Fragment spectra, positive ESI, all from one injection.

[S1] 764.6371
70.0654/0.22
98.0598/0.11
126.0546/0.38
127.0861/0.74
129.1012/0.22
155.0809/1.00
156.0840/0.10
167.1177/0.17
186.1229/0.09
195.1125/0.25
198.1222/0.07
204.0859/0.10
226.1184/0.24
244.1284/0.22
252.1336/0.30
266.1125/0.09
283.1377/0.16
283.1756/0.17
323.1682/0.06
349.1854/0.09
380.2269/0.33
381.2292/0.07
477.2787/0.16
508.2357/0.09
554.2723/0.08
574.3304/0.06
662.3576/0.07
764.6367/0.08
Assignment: Low-mass fragments fit 70.0654 C4H8N+. Possible markers: 70.0654 (proline immonium). Formula: undetermined. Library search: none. RT 168 s.

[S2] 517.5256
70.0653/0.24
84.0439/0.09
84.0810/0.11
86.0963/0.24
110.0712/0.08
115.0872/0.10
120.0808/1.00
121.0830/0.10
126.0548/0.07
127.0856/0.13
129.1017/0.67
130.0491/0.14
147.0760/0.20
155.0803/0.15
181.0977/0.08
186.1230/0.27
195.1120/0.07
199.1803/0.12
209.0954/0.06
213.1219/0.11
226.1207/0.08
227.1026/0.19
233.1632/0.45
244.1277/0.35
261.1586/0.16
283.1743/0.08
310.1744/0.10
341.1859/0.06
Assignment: Low-mass fragments fit 120.0808 C8H10N+, 115.0872 C5H11N2O+, 110.0712 C5H8N3+, 86.0963 C5H12N+, 84.0810 C5H10N+, 84.0439 C4H6NO+, 70.0653 C4H8N+. Possible markers: 120.0808 (phenylalanine immonium), 86.0963 (leucine or isoleucine immonium), 70.0653 (proline immonium). Formula: undetermined. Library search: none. RT 178 s.

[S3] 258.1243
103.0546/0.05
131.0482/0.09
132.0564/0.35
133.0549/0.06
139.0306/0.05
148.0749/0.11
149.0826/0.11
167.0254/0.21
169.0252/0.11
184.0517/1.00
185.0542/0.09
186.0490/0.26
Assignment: Low-mass fragments fit 149.0826 C7H9N4+. Tentative formulas, best first: C14H16N3O2+ (40% of fragment height). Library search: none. RT 185 s.

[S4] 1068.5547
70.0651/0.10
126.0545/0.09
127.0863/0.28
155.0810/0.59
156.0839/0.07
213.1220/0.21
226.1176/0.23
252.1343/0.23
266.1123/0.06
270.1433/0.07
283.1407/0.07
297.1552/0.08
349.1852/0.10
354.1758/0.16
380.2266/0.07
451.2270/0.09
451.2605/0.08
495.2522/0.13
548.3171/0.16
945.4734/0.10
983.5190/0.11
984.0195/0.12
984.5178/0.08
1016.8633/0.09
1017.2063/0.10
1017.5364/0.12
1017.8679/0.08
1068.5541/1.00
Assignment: Low-mass fragments fit 70.0651 C4H8N+. Possible markers: 70.0651 (proline immonium). Formula: undetermined. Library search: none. RT 186 s.

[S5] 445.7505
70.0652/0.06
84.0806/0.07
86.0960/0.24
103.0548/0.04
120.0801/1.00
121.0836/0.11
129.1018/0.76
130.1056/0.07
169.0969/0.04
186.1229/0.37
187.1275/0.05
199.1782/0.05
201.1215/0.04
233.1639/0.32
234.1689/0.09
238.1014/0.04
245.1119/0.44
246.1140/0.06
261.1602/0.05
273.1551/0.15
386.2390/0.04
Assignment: Low-mass fragments fit 86.0960 C5H12N+, 84.0806 C5H10N+, 70.0652 C4H8N+. Possible markers: 86.0960 (leucine or isoleucine immonium). Formula: undetermined. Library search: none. RT 197 s.

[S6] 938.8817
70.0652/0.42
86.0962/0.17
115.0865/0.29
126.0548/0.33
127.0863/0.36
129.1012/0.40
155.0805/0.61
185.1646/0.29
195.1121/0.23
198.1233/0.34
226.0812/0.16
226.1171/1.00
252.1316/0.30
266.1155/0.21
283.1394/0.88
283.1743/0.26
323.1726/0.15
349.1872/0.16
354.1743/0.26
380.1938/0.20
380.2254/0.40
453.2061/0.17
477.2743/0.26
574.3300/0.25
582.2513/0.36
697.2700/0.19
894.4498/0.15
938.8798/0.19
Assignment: Low-mass fragments fit 115.0865 C5H11N2O+, 86.0962 C5H12N+, 70.0652 C4H8N+. Possible markers: 86.0962 (leucine or isoleucine immonium), 70.0652 (proline immonium). Formula: undetermined. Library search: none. RT 201 s.

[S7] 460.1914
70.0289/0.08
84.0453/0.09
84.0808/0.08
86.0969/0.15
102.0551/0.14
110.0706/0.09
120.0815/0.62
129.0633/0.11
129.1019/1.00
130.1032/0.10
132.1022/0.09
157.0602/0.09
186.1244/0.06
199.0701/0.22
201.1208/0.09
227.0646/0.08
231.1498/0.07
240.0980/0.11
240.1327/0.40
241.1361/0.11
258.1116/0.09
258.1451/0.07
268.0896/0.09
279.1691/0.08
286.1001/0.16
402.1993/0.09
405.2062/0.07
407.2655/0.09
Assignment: Low-mass fragments fit 132.1022 C6H14NO2+, 120.0815 C8H10N+, 102.0551 C4H8NO2+, 86.0969 C5H12N+, 84.0808 C5H10N+, 84.0453 C4H6NO+, 70.0289 C3H4NO+. Possible markers: 120.0815 (phenylalanine immonium), 86.0969 (leucine or isoleucine immonium). Formula: undetermined. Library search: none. RT 201 s.

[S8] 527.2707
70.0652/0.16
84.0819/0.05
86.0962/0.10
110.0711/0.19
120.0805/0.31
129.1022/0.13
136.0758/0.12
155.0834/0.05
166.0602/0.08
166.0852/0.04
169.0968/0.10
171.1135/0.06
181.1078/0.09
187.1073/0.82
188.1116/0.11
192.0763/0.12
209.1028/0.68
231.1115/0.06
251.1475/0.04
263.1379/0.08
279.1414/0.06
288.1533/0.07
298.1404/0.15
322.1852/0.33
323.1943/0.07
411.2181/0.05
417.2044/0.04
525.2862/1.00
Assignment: Low-mass fragments fit 171.1135 C8H15N2O2+, 120.0805 C8H10N+, 110.0711 C5H8N3+, 86.0962 C5H12N+, 70.0652 C4H8N+. Possible markers: 120.0805 (phenylalanine immonium), 110.0711 (histidine immonium), 70.0652 (proline immonium). Formula: undetermined. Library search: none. RT 207 s.

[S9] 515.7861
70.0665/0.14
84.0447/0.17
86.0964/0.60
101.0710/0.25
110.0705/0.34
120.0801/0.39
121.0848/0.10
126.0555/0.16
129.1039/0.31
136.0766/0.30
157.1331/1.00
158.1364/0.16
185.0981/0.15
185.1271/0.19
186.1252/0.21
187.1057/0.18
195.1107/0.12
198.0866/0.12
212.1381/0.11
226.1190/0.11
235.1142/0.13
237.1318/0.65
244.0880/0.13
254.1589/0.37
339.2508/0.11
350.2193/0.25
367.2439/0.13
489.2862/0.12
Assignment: Low-mass fragments fit 136.0766 C8H10NO+, 126.0555 C6H8NO2+, 101.0710 C4H9N2O+, 86.0964 C5H12N+, 84.0447 C4H6NO+. Possible markers: 136.0766 (tyrosine immonium), 86.0964 (leucine or isoleucine immonium), 84.0447 (glutamate or glutamine fragment). Formula: undetermined. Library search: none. RT 215 s.

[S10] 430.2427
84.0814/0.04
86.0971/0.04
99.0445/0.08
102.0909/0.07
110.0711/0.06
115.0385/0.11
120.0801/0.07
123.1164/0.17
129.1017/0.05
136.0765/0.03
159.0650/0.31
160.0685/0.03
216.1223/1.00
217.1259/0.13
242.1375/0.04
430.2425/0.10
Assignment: Low-mass fragments fit 123.1164 C9H15+, 115.0385 C5H7O3+, 110.0711 C5H8N3+, 99.0445 C5H7O2+. Formula: undetermined. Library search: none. RT 216 s.

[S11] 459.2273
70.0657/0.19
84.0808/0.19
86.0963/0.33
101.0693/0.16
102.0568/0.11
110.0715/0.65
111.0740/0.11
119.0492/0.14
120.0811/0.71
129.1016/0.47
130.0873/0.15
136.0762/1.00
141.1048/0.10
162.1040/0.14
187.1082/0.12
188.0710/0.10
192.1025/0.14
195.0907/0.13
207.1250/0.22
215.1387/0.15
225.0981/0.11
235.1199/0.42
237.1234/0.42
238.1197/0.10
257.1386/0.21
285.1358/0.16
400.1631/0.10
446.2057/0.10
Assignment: Low-mass fragments fit 136.0762 C8H10NO+, 130.0873 C6H12NO2+, 120.0811 C8H10N+, 110.0715 C5H8N3+, 86.0963 C5H12N+, 84.0808 C5H10N+, 70.0657 C4H8N+. Possible markers: 136.0762 (tyrosine immonium), 120.0811 (phenylalanine immonium), 110.0715 (histidine immonium). Formula: undetermined. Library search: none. RT 217 s.

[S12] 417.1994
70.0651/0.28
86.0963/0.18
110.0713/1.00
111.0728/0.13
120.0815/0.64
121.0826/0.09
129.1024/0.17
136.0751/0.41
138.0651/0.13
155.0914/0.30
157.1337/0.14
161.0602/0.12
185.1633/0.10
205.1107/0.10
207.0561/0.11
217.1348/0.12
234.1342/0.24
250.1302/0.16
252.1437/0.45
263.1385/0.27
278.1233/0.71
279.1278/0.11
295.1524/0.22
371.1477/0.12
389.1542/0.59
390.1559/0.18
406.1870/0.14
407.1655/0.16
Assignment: Best ion formula, uncertain: C17H29N4O8+. The call may need more than this one scan. RT 219 s.
Assigned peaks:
  371.1477 = C16H23N2O8+
  295.1524 = C14H21N3O4+•
  278.1233 = C11H20NO7+
  263.1385 = C14H19N2O3+
  250.1302 = C10H20NO6+
  234.1342 = C10H20NO5+
  217.1348 = C13H17N2O+
  207.0561 = C13H7N2O+
  205.1107 = C12H15NO2+•
  161.0602 = C10H9O2+
  157.1337 = C8H17N2O+
  129.1024 = C6H13N2O+
  120.0815 = C8H10N+
  110.0713 = C5H8N3+
  86.0963 = C5H12N+
  70.0651 = C4H8N+

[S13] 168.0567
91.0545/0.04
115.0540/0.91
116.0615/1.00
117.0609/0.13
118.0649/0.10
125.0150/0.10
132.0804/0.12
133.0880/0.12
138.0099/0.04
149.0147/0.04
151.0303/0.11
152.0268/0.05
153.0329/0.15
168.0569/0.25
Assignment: Neutral losses: NH3 to 151.0303, HCl to 132.0804. Low-mass fragments fit 132.0804 C9H10N+, 118.0649 C8H8N+, 115.0540 C9H7+. Formula: undetermined. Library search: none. RT 224 s.

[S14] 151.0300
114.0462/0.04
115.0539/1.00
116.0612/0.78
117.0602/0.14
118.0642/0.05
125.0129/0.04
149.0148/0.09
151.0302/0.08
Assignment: Neutral losses: HCl to 115.0539. Low-mass fragments fit 115.0539 C9H7+. Formula: undetermined. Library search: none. RT 224 s.

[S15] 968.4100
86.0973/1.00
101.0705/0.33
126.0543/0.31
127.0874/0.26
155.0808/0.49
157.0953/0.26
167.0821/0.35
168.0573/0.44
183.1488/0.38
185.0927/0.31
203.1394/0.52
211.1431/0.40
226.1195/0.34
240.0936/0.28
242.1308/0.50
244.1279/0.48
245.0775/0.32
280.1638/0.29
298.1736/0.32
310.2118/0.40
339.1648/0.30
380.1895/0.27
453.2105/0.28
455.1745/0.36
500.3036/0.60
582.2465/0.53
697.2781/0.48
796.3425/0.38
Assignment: Low-mass fragments fit 167.0821 C8H11N2O2+, 127.0874 C6H11N2O+, 101.0705 C4H9N2O+, 86.0973 C5H12N+. Possible markers: 86.0973 (leucine or isoleucine immonium). Formula: undetermined. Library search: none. RT 226 s.

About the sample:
Sample origin: Homo sapiens
Mass spectrometer: maXis
Sample: material: saliva; treatment: before tooth brushing; time: time point 1; extract: methanol
Project: SEED - Saliva Metabolomics
